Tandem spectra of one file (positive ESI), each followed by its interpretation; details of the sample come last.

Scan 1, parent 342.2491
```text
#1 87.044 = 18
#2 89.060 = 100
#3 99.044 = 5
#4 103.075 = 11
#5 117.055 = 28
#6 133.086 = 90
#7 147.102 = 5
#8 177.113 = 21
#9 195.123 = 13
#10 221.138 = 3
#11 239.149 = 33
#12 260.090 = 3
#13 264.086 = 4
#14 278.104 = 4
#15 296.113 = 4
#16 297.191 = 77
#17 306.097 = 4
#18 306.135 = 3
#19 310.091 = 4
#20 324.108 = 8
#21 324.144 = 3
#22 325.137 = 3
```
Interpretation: Ion C15H36NO7+, likely [M+NH4]+ of C15H32O7; structure open. tR 3.4 min.
Peak assignments: m/z 297.191 C13H29O7+; m/z 239.149 C10H23O6+; m/z 195.123 C8H19O5+; m/z 177.113 C8H17O4+; m/z 147.102 C7H15O3+; m/z 133.086 C6H13O3+; m/z 117.055 C5H9O3+; m/z 103.075 C5H11O2+; m/z 99.044 C5H7O2+; m/z 89.060 C4H9O2+; m/z 87.044 C4H7O2+

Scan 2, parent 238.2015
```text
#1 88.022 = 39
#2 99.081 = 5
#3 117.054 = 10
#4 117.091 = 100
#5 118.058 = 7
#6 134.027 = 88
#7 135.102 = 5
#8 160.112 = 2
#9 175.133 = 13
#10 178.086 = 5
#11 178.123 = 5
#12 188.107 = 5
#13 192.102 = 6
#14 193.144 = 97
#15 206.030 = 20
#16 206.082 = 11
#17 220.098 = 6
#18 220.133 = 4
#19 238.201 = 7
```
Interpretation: Ion C11H28NO4+, likely [M+NH4]+ of C11H24O4; structure open. A better scan would help confirm this. tR 3.5 min.
Peak assignments: m/z 238.201 precursor; m/z 193.144 C9H21O4+; m/z 175.133 C9H19O3+; m/z 135.102 C6H15O3+; m/z 117.091 C6H13O2+; m/z 117.054 C5H9O3+; m/z 99.081 C6H11O+

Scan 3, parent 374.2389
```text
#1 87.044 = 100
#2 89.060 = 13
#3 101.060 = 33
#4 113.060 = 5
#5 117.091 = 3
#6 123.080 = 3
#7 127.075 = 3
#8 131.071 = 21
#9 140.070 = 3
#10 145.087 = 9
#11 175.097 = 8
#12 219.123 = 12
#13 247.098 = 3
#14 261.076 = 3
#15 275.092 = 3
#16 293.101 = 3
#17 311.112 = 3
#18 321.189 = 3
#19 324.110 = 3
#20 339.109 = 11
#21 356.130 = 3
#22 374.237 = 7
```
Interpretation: By mass alone: 145.087 C7H13O3+, 131.071 C6H11O3+, 101.060 C5H9O2+, 89.060 C4H9O2+, 87.044 C4H7O2+. tR 3.5 min.

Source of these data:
Organism: Pseudo-nitzschia delicatissima
Instrument: Q-Exactive
Study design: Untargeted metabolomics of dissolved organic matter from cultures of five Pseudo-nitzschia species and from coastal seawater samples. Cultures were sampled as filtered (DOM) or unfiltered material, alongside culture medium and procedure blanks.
Extract: unfiltered
Material: culture dissolved organic matter
Data set: Pseudonitzschia Metabolomes
